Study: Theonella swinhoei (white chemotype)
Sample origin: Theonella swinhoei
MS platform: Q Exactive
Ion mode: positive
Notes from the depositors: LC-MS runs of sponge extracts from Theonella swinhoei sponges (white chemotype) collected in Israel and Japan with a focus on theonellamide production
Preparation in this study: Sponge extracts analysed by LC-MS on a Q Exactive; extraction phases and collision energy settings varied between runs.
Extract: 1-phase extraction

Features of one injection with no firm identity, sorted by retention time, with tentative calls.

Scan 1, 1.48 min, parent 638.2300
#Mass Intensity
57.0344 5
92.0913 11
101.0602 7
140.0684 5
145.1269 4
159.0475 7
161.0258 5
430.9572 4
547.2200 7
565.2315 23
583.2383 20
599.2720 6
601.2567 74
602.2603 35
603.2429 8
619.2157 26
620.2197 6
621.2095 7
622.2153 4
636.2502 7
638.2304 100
Small ions: 101.0602 C5H9O2+, 57.0344 C3H5O+.

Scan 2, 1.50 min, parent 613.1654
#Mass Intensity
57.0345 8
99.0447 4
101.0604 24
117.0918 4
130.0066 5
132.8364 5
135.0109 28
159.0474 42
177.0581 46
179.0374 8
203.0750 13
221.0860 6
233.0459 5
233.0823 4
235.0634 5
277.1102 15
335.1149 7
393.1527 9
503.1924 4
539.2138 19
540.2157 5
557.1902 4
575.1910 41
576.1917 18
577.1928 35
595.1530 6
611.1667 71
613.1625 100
Losses from the precursor: HCl to 577.1928. Small ions: 117.0918 C6H13O2+, 101.0604 C5H9O2+, 99.0447 C5H7O2+.

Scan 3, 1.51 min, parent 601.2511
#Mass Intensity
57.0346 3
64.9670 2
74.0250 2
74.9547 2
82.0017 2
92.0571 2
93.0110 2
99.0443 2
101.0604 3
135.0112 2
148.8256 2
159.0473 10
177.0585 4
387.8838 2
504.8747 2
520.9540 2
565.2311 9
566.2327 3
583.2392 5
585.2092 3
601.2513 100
Losses from the precursor: 2 H2O to 565.2311. Small ions: 101.0604 C5H9O2+, 99.0443 C5H7O2+.

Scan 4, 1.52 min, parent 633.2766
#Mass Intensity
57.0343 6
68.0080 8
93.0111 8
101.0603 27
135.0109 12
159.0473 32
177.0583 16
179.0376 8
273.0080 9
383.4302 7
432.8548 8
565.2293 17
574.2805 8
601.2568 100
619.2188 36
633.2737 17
Small ions: 101.0603 C5H9O2+, 57.0343 C3H5O+.

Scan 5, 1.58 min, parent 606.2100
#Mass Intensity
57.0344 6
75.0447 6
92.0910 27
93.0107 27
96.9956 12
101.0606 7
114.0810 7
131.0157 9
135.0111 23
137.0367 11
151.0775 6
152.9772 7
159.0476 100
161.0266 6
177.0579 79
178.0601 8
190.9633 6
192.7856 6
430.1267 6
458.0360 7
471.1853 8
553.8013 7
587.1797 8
Small ions: 101.0606 C5H9O2+, 75.0447 C3H7O2+, 57.0344 C3H5O+.

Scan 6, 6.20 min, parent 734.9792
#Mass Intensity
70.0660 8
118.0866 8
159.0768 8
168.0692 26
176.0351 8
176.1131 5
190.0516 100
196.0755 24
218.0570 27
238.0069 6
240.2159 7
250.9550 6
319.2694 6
Small ions: 159.0768 C6H11N2O3+, 118.0866 C5H12NO2+, 70.0660 C4H8N+.

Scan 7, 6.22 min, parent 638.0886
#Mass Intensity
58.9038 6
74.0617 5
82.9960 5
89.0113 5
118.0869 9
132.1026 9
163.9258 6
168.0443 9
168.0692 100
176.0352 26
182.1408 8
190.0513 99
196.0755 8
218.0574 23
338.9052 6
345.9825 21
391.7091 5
Small ions: 132.1026 C6H14NO2+, 118.0869 C5H12NO2+.

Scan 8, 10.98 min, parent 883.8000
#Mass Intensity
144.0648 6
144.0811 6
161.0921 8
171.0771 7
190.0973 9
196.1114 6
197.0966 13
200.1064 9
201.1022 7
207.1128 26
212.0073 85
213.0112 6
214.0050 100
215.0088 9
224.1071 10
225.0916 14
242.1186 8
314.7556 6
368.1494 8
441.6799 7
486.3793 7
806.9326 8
Small ions: 171.0771 C7H11N2O3+, 161.0921 C6H13N2O3+, 144.0811 C10H10N+.
